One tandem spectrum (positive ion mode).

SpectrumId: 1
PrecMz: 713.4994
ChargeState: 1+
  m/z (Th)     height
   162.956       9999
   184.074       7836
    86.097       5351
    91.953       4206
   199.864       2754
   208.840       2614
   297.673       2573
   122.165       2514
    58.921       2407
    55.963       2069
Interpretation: Tentative composition C37H75KN2O6P+. Another ion of the same compound would help confirm this. Eluted at 417 s. Collision energy 27.5.
Assigned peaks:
162.956 C2H5KO4P+
86.097 C5H12N+

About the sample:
MS platform: Thermo Q Exactive Orbitrap
Run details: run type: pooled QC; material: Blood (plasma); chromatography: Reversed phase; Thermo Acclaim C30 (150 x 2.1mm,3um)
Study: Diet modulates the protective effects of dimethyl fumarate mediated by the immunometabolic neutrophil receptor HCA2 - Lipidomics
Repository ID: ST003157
